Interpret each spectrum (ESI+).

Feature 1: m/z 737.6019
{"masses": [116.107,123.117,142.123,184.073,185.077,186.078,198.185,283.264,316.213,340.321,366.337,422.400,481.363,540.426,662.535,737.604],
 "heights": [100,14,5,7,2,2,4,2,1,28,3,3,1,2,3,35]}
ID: Tentative formulas, best first: C43H81N2O7+ 0.08. RT = 57.3 min

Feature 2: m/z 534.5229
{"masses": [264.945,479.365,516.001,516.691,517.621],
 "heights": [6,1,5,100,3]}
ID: The ion is C35H68NO2+. A better scan would help confirm this. Much of the strong signal is not assigned to this ion. RT = 57.4 min

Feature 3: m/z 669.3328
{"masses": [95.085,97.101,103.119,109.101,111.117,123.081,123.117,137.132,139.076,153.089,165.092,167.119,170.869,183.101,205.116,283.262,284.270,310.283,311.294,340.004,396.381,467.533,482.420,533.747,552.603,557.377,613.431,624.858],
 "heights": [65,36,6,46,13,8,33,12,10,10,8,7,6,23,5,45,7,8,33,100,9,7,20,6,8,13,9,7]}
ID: By mass alone: 111.117 C8H15+, 97.101 C7H13+. RT = 57.4 min

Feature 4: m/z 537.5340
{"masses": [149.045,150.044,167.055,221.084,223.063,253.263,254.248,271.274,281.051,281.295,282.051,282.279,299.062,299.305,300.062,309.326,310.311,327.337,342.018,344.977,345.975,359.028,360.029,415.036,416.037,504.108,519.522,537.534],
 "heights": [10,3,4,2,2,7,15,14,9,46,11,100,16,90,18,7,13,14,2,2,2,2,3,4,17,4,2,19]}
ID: Tentatively N-[2-(hexadecanoylamino)ethyl]hexadecanamide, CCCCCCCCCCCCCCCC(=O)NCCNC(=O)CCCCCCCCCCCCCCC or a related isomer (C34H68N2O2, [M+H]+). RT = 57.4 min.
Peak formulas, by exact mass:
253.263 C16H33N2+
254.248 C16H32NO+
271.274 C16H35N2O+
281.295 C18H37N2+
282.279 C18H36NO+
299.305 C18H39N2O+
309.326 C20H41N2+
310.311 C20H40NO+
327.337 C20H43N2O+
537.534 C34H69N2O2+ precursor
Structure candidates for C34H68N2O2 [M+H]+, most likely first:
N-[2-(hexadecanoylamino)ethyl]hexadecanamide, CCCCCCCCCCCCCCCC(=O)NCCNC(=O)CCCCCCCCCCCCCCC 0.57
2-hexyl-N-[2-(2-hexyldecanoylamino)ethyl]decanamide, CCCCCCCCC(CCCCCC)C(=O)NCCNC(=O)C(CCCCCC)CCCCCCCC 0.04
other 0.39

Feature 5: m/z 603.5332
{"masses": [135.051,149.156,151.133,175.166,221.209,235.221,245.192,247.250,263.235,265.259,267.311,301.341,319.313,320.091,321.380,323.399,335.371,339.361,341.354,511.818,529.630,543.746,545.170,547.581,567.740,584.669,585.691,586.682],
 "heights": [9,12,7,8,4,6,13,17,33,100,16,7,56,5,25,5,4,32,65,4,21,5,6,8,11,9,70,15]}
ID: Tentative composition C39H71O4+. RT = 57.6 min

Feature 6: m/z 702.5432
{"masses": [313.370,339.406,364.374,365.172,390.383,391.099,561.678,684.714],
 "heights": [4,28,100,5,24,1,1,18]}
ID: A weak lead: PE 34:0, C39H78NO8P, [M+H-H2O]+. RT = 57.6 min

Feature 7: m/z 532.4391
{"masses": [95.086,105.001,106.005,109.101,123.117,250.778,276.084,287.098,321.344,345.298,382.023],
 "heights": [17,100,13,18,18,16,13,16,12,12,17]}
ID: Tentative formulas, best first: C30H62NO4S+ 0.30. RT = 57.6 min

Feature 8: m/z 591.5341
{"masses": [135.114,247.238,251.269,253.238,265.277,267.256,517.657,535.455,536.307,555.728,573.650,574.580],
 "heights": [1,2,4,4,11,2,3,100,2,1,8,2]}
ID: Tentative composition C38H71O4+. A better scan would help confirm this. Much of the strong signal is not assigned to this ion. RT = 57.7 min

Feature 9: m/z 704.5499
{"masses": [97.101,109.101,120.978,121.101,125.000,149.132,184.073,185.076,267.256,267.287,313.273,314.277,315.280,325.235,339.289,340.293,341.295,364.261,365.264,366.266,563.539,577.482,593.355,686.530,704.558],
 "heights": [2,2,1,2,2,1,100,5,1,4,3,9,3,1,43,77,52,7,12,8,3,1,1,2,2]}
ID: Tentative formulas, best first: C39H79NO7P+ 0.16. RT = 57.8 min

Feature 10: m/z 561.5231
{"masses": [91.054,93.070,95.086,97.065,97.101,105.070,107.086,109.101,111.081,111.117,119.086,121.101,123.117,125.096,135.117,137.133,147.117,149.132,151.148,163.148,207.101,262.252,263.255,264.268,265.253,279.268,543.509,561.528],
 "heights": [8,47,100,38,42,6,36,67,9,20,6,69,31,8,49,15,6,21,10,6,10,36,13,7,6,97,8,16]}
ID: Ion C37H69O3+, likely [M+H]+ of C37H68O3; structure open. RT = 58.0 min.
Peak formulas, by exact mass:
91.054 C7H7+
93.070 C7H9+
95.086 C7H11+
97.065 C6H9O+
97.101 C7H13+
105.070 C8H9+
107.086 C8H11+
109.101 C8H13+
111.081 C7H11O+
111.117 C8H15+
119.086 C9H11+
121.101 C9H13+
123.117 C9H15+
125.096 C8H13O+
135.117 C10H15+
137.133 C10H17+
147.117 C11H15+
149.132 C11H17+
151.148 C11H19+
163.148 C12H19+
265.253 C18H33O+
279.268 C19H35O+
543.509 C37H67O2+ loss of H2O
561.528 C37H69O3+ precursor

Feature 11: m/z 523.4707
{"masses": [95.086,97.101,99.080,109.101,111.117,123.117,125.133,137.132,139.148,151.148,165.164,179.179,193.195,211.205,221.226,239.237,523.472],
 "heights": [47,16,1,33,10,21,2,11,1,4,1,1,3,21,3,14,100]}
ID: Tentative composition C33H63O4+. RT = 58.1 min.
Peak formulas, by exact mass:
95.086 C7H11+
97.101 C7H13+
109.101 C8H13+
111.117 C8H15+
123.117 C9H15+
125.133 C9H17+
137.132 C10H17+
151.148 C11H19+
193.195 C14H25+
211.205 C14H27O+
221.226 C16H29+
239.237 C16H31O+
523.472 C33H63O4+ precursor

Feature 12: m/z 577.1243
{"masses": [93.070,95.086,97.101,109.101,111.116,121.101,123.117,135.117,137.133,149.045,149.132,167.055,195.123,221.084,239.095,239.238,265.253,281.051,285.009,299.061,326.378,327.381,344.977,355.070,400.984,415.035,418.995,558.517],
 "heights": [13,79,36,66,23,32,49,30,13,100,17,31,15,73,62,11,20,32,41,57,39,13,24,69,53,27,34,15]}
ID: By mass alone: 111.116 C8H15+, 97.101 C7H13+. RT = 58.2 min

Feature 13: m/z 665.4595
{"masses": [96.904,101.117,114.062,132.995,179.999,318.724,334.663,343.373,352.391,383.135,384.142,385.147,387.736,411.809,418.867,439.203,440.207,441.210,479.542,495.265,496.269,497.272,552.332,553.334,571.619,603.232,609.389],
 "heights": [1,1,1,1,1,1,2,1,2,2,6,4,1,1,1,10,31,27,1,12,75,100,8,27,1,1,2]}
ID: The ion is C42H64O4P+. The selected precursor is its M+2 isotope peak. RT = 58.2 min

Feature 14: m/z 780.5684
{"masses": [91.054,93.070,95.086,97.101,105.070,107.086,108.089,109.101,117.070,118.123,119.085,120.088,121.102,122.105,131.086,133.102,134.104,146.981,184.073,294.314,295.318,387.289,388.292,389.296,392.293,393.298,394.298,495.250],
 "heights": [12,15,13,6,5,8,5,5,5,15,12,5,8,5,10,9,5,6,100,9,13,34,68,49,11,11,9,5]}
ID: By mass alone: 121.102 C9H13+, 118.123 C6H16NO+, 97.101 C7H13+. RT = 58.3 min

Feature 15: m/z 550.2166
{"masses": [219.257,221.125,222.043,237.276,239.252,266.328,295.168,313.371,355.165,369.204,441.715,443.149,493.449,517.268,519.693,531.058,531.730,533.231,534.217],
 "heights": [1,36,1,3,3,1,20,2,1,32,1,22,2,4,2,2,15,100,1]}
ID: Likely siloxane background ion. A better scan would help confirm this. RT = 58.4 min

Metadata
Sample origin: Homo sapiens
Acquired on: LTQ Orbitrap Velos
Preparation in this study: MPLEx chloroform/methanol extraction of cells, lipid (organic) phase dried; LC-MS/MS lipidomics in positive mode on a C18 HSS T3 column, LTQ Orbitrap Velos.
Time: 48 h
Treatment: mock infection (control)
Material: primary lung fibroblasts
Method: lipidomics LC-MS/MS, HSST3 column, positive mode
Data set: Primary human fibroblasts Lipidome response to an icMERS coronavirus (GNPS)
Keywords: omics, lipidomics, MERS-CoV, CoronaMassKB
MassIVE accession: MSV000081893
